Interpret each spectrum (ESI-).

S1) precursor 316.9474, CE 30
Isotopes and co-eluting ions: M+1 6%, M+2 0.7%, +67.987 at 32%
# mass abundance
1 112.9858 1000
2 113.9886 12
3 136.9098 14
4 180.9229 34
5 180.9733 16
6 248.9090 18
Reads as inorganic or metal-containing ion. tR 568 s.

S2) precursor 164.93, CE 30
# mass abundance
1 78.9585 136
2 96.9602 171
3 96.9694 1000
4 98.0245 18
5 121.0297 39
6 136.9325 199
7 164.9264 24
Reads as inorganic or metal-containing ion. tR 568 s.

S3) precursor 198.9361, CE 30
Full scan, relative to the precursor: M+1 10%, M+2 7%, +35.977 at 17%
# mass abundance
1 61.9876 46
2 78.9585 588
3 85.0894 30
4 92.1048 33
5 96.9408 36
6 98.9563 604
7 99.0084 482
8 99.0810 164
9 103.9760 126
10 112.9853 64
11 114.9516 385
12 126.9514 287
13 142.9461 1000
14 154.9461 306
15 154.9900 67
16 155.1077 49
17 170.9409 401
Reads as inorganic or metal-containing ion. tR 569 s.

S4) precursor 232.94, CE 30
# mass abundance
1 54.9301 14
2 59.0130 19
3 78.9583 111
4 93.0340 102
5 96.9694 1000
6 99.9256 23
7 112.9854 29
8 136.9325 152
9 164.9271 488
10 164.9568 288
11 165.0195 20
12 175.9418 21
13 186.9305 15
Reads as inorganic or metal-containing ion. tR 569 s.

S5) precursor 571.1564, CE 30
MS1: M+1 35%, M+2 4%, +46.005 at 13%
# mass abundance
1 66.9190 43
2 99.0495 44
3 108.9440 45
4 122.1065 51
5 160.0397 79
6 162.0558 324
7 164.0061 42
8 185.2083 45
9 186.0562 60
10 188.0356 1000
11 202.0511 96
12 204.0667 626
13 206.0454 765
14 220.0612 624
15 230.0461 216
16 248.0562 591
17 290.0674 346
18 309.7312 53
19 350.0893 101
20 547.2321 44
Formula: undetermined. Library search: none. tR 569 s.

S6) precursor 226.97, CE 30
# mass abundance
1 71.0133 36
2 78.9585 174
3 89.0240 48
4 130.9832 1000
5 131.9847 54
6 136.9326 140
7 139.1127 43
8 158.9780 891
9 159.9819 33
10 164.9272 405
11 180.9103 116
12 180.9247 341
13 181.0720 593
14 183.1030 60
Reads as inorganic or metal-containing ion. tR 572 s.

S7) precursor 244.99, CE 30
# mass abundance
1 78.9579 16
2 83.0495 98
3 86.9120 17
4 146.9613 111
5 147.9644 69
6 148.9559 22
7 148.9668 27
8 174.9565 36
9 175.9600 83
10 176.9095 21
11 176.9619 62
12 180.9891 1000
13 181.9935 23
Reads as inorganic or metal-containing ion. tR 572 s.

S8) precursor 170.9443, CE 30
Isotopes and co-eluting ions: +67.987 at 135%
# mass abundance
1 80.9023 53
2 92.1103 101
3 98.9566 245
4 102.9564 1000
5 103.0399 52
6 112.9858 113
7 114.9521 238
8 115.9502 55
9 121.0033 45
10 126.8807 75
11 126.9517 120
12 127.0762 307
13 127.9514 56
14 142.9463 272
Reads as inorganic or metal-containing ion. tR 574 s.

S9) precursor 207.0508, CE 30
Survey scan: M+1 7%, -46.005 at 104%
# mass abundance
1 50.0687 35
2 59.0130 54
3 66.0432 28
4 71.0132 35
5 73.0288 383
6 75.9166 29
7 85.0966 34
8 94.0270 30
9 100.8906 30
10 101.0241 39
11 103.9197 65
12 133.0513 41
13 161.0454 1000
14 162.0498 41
Small ions: 161.0454 C6H9O5-. Formula: undetermined. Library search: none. tR 577 s.

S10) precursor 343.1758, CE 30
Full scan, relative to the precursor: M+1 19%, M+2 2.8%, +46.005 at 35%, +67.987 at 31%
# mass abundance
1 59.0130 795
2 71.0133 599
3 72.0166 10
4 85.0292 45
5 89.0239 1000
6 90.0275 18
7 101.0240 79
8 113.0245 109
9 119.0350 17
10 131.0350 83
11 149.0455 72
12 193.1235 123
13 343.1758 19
Small ions: 149.0455 C5H9O5-, 131.0350 C5H7O4-, 113.0245 C5H5O3-, 101.0240 C4H5O3-, 89.0239 C3H5O3-, 71.0133 C3H3O2-. Formula: undetermined. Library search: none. tR 577 s.

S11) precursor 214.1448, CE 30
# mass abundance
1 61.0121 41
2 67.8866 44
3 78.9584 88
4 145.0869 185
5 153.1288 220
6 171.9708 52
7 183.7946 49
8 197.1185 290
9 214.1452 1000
Small ions: 145.0869 C7H13O3-. Formula: undetermined. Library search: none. tR 578 s.

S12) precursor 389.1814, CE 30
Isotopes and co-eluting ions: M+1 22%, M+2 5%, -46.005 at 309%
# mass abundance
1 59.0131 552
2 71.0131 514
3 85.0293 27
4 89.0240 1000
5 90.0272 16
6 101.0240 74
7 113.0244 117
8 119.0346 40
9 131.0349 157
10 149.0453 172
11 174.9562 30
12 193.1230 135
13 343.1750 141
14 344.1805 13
Small ions: 149.0453 C5H9O5-, 131.0349 C5H7O4-, 113.0244 C5H5O3-, 101.0240 C4H5O3-, 89.0240 C3H5O3-. Formula: undetermined. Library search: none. tR 579 s.

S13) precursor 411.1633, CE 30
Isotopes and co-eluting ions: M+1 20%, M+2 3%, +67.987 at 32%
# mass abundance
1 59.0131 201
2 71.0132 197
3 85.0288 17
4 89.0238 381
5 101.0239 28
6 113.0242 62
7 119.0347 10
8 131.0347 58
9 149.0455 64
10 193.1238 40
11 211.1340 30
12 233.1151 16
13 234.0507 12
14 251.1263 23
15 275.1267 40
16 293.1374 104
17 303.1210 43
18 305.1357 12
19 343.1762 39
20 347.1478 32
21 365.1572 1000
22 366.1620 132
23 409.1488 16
Small ions: 149.0455 C5H9O5-, 131.0347 C5H7O4-, 113.0242 C5H5O3-, 89.0238 C3H5O3-. Formula: undetermined. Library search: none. tR 579 s.

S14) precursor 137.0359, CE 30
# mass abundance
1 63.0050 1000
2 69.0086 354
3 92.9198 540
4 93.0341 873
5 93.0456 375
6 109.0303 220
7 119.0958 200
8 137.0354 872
Small ions: 93.0456 C5H5N2-, 93.0341 C6H5O-. Formula: undetermined. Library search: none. The spectrum may be mixed. tR 581 s.

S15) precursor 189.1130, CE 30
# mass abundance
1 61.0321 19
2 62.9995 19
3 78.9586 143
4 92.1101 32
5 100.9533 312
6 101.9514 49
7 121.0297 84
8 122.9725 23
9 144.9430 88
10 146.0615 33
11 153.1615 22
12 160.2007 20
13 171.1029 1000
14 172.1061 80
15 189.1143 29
Small ions: 171.1029 C9H15O3-. Formula: undetermined. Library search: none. The spectrum may be mixed. tR 582 s.

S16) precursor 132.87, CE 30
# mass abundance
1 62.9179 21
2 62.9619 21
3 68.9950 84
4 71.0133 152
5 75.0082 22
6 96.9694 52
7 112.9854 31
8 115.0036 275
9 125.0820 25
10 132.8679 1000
Formula: undetermined. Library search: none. tR 584 s.

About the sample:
Sample origin: Zea mays
Instrument: Thermo Q Exactive Orbitrap
Treatment: control temperature (normal day / normal night)
Time: 16 days after pollination
Material: Maize kernel
Method: negative mode
Sample metadata: chromatography: Reversed phase; ACE Excel 2 C18-PFP (100 x 2.1mm, 2um)
Project: 2014 Biotron Experiment Metabolites
